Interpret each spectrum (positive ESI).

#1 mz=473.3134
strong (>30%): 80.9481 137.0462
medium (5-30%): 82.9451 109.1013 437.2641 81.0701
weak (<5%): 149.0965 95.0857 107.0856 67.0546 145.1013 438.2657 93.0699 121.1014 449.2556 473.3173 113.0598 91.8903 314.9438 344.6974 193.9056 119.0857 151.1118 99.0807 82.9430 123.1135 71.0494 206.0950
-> Low-mass fragments fit 137.0462 C5H5N4O+, 109.1013 C8H13+, 81.0701 C6H9+. Eluted at 5.0 min.

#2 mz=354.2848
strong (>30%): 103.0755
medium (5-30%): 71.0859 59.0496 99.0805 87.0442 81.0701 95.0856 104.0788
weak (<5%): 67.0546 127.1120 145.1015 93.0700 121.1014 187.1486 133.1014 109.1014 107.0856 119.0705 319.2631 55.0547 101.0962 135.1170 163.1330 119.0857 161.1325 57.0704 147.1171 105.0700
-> [M+NH4]+ of C17H36O6; best candidate, uncertain: CCCCOCCOCCOCOCCOCCOCCCC. Confidence 0.52. Eluted at 5.0 min.
Peak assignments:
- 59.0496: C3H7O+
- 67.0546: C5H7+
- 71.0859: C5H11+
- 81.0701: C6H9+
- 87.0442: C4H7O2+
- 95.0856: C7H11+
- 99.0805: C6H11O+
- 103.0755: C5H11O2+
- 127.1120: C8H15O+
- 145.1015: C11H13+
Possible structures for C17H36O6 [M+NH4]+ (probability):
- 52% CCCCOCCOCCOCOCCOCCOCCCC
- 6% CC(C)COCCOCCOCOCCOCCOCC(C)C
- 42% not listed

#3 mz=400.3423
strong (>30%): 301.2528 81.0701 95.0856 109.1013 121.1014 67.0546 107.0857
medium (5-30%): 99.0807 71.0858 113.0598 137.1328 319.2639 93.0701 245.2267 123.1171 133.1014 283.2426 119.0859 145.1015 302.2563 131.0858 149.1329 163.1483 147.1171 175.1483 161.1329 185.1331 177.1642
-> Ion C23H46NO4+, likely [M+NH4]+ of C23H42O4; structure open. Confidence 0.83. Eluted at 5.0 min.
Peak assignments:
- 67.0546: C5H7+
- 71.0858: C5H11+
- 81.0701: C6H9+
- 93.0701: C7H9+
- 95.0856: C7H11+
- 99.0807: C6H11O+
- 107.0857: C8H11+
- 109.1013: C8H13+
- 113.0598: C6H9O2+
- 119.0859: C9H11+
- 121.1014: C9H13+
- 123.1171: C9H15+
- 131.0858: C10H11+
- 133.1014: C10H13+
- 137.1328: C10H17+
- 145.1015: C11H13+
- 147.1171: C11H15+
- 149.1329: C11H17+
- 161.1329: C12H17+
- 163.1483: C12H19+
- 175.1483: C13H19+
- 177.1642: C13H21+
- 185.1331: C14H17+
- 283.2426: C21H31+
- 301.2528: C21H33O+ (loss of C2H13NO3)
- 319.2639: C21H35O2+ (loss of C2H11NO2)

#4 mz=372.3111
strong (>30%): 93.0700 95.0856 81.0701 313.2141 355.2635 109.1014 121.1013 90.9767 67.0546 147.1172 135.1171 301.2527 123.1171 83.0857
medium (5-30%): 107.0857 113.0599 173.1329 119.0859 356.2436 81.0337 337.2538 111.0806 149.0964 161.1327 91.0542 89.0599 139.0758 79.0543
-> Ion C21H42NO4+, likely [M+NH4]+ of C21H38O4; structure open. Confidence 0.77. Eluted at 5.0 min.
Peak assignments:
- 67.0546: C5H7+
- 79.0543: C6H7+
- 81.0337: C5H5O+
- 81.0701: C6H9+
- 83.0857: C6H11+
- 91.0542: C7H7+
- 93.0700: C7H9+
- 95.0856: C7H11+
- 107.0857: C8H11+
- 109.1014: C8H13+
- 111.0806: C7H11O+
- 113.0599: C6H9O2+
- 119.0859: C9H11+
- 121.1013: C9H13+
- 123.1171: C9H15+
- 135.1171: C10H15+
- 139.0758: C8H11O2+
- 147.1172: C11H15+
- 149.0964: C10H13O+
- 161.1327: C12H17+
- 173.1329: C13H17+
- 301.2527: C21H33O+ (loss of H9NO3)

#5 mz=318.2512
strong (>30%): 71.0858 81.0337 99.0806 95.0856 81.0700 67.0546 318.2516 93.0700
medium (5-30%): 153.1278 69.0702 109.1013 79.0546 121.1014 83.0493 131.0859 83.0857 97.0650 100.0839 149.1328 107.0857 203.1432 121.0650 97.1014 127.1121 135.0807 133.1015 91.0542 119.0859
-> Composition C21H33O2+; not identified further. What was isolated is the M+1 isotope of that ion. Confidence 0.97. Eluted at 5.1 min.

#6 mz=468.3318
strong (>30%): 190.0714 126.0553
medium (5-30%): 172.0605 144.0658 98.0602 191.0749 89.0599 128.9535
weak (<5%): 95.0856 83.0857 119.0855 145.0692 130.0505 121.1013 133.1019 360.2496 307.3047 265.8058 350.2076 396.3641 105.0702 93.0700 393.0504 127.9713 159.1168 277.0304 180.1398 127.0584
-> Ion formula probably C26H46NO6+. The call may need more than this one scan. Confidence 0.59. Eluted at 5.2 min.
Peak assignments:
- 95.0856: C7H11+
- 98.0602: C5H8NO+
- 126.0553: C6H8NO2+
- 144.0658: C6H10NO3+
- 172.0605: C7H10NO4+
- 190.0714: C7H12NO5+

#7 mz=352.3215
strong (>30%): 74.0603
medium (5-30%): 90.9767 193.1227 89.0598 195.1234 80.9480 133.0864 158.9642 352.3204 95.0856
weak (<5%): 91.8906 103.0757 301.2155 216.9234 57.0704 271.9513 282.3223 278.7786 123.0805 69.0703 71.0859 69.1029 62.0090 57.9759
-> Ion formula probably C22H42NO2+. Confidence 0.83. Eluted at 5.3 min.
Peak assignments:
- 57.0704: C4H9+
- 74.0603: C3H8NO+
- 95.0856: C7H11+
- 103.0757: C5H11O2+
- 193.1227: C12H17O2+
- 352.3204: precursor

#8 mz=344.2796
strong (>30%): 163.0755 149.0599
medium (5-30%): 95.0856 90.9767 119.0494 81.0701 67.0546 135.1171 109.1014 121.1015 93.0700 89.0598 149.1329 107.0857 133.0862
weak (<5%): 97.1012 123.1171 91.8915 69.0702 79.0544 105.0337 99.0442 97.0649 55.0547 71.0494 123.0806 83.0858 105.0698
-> [M+NH4]+ of C19H34O4; a weak lead is Avocadyne Acetate, C#CCCCCCCCCCCCC(O)CC(O)COC(C)=O or something close to it. Confidence 0.50. Eluted at 5.3 min.
Peak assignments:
- 67.0546: C5H7+
- 69.0702: C5H9+
- 81.0701: C6H9+
- 93.0700: C7H9+
- 95.0856: C7H11+
- 97.1012: C7H13+
- 107.0857: C8H11+
- 109.1014: C8H13+
- 119.0494: C8H7O+
- 121.1015: C9H13+
- 123.1171: C9H15+
- 135.1171: C10H15+
- 149.0599: C9H9O2+
- 149.1329: C11H17+
- 163.0755: C10H11O2+
Possible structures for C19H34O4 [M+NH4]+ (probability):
- 12% Avocadyne Acetate, C#CCCCCCCCCCCCC(O)CC(O)COC(C)=O
- 88% not listed

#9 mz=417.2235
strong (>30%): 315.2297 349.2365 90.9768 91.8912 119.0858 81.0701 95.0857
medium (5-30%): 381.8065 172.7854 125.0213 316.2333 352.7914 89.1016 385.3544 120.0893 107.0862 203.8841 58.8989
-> Low-mass fragments fit 119.0858 C9H11+, 107.0862 C8H11+, 95.0857 C7H11+, 81.0701 C6H9+. Eluted at 5.3 min.

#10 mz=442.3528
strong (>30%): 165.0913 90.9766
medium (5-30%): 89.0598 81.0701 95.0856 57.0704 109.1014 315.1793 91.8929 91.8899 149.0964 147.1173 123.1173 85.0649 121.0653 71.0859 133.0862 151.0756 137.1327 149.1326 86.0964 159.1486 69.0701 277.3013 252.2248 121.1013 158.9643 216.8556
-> Ion formula probably C25H48NO5+. Confidence 0.78. Eluted at 5.5 min.
Peak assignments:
- 57.0704: C4H9+
- 69.0701: C5H9+
- 71.0859: C5H11+
- 81.0701: C6H9+
- 85.0649: C5H9O+
- 95.0856: C7H11+
- 109.1014: C8H13+
- 121.0653: C8H9O+
- 121.1013: C9H13+
- 123.1173: C9H15+
- 137.1327: C10H17+
- 147.1173: C11H15+
- 149.0964: C10H13O+
- 149.1326: C11H17+
- 151.0756: C9H11O2+
- 165.0913: C10H13O2+

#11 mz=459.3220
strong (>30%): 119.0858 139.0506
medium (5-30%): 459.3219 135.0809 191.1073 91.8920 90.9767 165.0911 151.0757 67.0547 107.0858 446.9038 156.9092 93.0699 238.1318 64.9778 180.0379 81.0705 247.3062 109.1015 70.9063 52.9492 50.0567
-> Ion formula probably C27H43N2O4+. This scan alone may not settle the call. Confidence 0.81. Eluted at 5.6 min.
Peak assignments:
- 67.0547: C5H7+
- 81.0705: C6H9+
- 93.0699: C7H9+
- 107.0858: C8H11+
- 109.1015: C8H13+
- 119.0858: C9H11+
- 135.0809: C9H11O+
- 139.0506: C6H7N2O2+
- 151.0757: C9H11O2+
- 165.0911: C10H13O2+
- 191.1073: C12H15O2+
- 459.3219: precursor

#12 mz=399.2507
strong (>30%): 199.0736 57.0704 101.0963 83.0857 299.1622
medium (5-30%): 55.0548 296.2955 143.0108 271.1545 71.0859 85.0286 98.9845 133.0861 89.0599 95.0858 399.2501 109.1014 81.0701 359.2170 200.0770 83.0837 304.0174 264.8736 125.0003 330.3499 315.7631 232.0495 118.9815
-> Likely Tri(butoxyethyl)phosphate, CCCCOCCOP(=O)(OCCOCCCC)OCCOCCCC (C18H39O7P, [M+H]+). Confidence 0.80. Eluted at 5.6 min.
Peak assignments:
- 55.0548: C4H7+
- 57.0704: C4H9+ (*CCCC)
- 71.0859: C5H11+
- 81.0701: C6H9+
- 83.0857: C6H11+
- 85.0286: C4H5O2+
- 89.0599: C4H9O2+
- 95.0858: C7H11+
- 98.9845: H4O4P+
- 101.0963: C6H13O+ (*CCOCCCC)
- 109.1014: C8H13+
- 125.0003: C2H6O4P+
- 133.0861: C6H13O3+
- 143.0108: C2H8O5P+
- 199.0736: C6H16O5P+
- 299.1622: C12H28O6P+ (*OP(=O)(OCCOCCCC)OCCOCCCC)
- 399.2501: precursor
Possible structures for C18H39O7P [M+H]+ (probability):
- 80% Tri(butoxyethyl)phosphate, CCCCOCCOP(=O)(OCCOCCCC)OCCOCCCC
- 4% tris[2-(2-methylpropoxy)ethyl] phosphate, CC(C)COCCOP(=O)(OCCOCC(C)C)OCCOCC(C)C
- 16% not listed

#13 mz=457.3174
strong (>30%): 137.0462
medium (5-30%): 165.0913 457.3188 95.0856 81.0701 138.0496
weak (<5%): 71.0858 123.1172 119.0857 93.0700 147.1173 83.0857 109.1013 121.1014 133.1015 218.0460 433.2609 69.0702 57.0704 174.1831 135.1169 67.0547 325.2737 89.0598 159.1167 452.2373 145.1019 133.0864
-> Ion formula probably C26H41N4O3+. Confidence 0.56. Eluted at 5.8 min.
Peak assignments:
- 71.0858: C5H11+
- 81.0701: C6H9+
- 95.0856: C7H11+
- 119.0857: C9H11+
- 123.1172: C9H15+
- 137.0462: C5H5N4O+
- 165.0913: C10H13O2+
- 457.3188: precursor

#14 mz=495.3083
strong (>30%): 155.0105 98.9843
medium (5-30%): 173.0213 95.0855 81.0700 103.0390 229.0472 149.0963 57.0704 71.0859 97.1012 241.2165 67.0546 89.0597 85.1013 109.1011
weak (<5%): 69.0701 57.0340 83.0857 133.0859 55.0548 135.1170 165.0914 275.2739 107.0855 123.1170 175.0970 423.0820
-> Ion C24H48O8P+, likely [M+H]+ of C24H47O8P; structure open. Confidence 0.96. Eluted at 6.0 min.
Peak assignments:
- 57.0340: C3H5O+
- 57.0704: C4H9+
- 67.0546: C5H7+
- 69.0701: C5H9+
- 71.0859: C5H11+
- 81.0700: C6H9+
- 83.0857: C6H11+
- 85.1013: C6H13+
- 89.0597: C4H9O2+
- 95.0855: C7H11+
- 97.1012: C7H13+
- 98.9843: H4O4P+
- 103.0390: C4H7O3+
- 109.1011: C8H13+
- 133.0859: C6H13O3+
- 149.0963: C10H13O+
- 155.0105: C3H8O5P+
- 173.0213: C3H10O6P+
- 229.0472: C6H14O7P+
- 241.2165: C15H29O2+

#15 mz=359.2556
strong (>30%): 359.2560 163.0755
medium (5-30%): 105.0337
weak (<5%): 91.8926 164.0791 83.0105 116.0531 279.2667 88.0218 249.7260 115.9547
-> Candidate ion formulas, none certain: C21H36NaO3+ (score 0.15, explains 62%). Eluted at 6.0 min.

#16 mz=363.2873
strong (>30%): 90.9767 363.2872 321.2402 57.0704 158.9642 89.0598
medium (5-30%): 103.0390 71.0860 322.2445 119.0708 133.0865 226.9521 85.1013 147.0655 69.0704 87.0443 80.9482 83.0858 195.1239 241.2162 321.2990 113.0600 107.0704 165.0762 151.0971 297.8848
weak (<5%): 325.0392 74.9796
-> Ion formula probably C21H40NaO3+. This ion alone may not settle the call. Confidence 0.64. Eluted at 6.1 min.
Peak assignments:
- 57.0704: C4H9+
- 69.0704: C5H9+
- 71.0860: C5H11+
- 83.0858: C6H11+
- 85.1013: C6H13+
- 87.0443: C4H7O2+
- 103.0390: C4H7O3+
- 107.0704: C4H11O3+
- 113.0600: C6H9O2+
- 119.0708: C5H11O3+
- 241.2162: C15H29O2+
- 321.2402: C18H34NaO3+ (loss of C3H6)
- 363.2872: precursor

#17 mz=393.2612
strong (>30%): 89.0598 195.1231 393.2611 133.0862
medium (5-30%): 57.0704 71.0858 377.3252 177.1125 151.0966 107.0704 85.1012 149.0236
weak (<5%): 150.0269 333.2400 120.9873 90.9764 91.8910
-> Ion C21H38NaO5+, likely [M+Na]+ of C21H38O5; structure open. Confidence 0.73. Eluted at 6.5 min.
Peak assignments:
- 57.0704: C4H9+
- 71.0858: C5H11+
- 85.1012: C6H13+
- 107.0704: C4H11O3+
- 151.0966: C6H15O4+
- 195.1231: C8H19O5+
- 393.2611: precursor

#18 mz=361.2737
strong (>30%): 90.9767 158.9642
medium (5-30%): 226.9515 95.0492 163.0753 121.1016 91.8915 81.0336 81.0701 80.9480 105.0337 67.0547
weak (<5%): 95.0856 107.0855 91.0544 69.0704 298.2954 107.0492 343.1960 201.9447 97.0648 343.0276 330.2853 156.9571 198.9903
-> Composition C23H37O3+; not identified further. This scan alone may not settle the call. Much of the strong signal is not assigned to this ion. Eluted at 6.5 min.

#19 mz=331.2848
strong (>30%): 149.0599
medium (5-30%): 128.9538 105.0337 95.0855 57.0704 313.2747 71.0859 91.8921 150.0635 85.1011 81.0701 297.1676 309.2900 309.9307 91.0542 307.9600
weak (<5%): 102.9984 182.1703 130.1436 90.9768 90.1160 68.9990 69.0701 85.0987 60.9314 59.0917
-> Composition C19H39O4+; not identified further. Eluted at 6.6 min.

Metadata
Source: Homo sapiens
Acquired on: Q Exactive
Study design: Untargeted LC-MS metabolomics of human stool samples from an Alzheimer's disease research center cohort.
Material: stool
Data set: U19 Stanford ADRC Samples
MassIVE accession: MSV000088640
